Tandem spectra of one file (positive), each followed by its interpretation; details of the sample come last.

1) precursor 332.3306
20-50%	240.2682 [C16H34N+ (C7H8 lost)], 91.0541 [C7H7+]
>50%	332.3305 [precursor]
Result: [M]+ of C23H42N; a weak lead is Benzyl-dimethyl-tetradecylammonium, CCCCCCCCCCCCCC[N+](C)(C)Cc1ccccc1 or something close to it. Likely class: Benzene and substituted derivatives. Eluted at 333 s.
Ranked candidates: Benzyl-dimethyl-tetradecylammonium, CCCCCCCCCCCCCC[N+](C)(C)Cc1ccccc1 as [M]+: 0.60; Piptamine(antibiotic), CCCCCCCCCCCCCCCN(C)Cc1ccccc1 as [M+H]+: 0.04; N-benzylhexadecan-1-amine, CCCCCCCCCCCCCCCCNCc1ccccc1 as [M+H]+: 0.03; other: 0.33

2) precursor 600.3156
<5%	365.1747 [C23H25O4+], 347.1044
5-20%	409.2016 [C25H29O5+ (C8H17NO4 lost)], 337.1794 [C22H25O3+], 287.1483 [C14H23O6+], 209.1170 [C12H17O3+], 173.0960 [C12H13O+], 138.9944, 135.0803 [C9H11O+], 109.0648 [C7H9O+], 81.0700 [C6H9+]
20-50%	213.0312, 143.0702 [C7H11O3+]
>50%	113.0596 [C6H9O2+]
Result: Tentative composition C33H46NO9+. Eluted at 335 s.

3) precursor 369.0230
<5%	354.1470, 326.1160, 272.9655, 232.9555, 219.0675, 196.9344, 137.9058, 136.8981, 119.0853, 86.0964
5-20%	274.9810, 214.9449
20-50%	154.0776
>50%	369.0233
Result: Reads as inorganic or metal-containing ion. Eluted at 337 s.

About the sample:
Organism: Homo sapiens
MS platform: Q Exactive
Extract: methanol-water (1:1)
Clinical group: no disease reported
Material: tooth powder
Method: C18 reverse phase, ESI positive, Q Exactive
Dataset: phase2 1000 teeth
Tags: Teeth, Stains
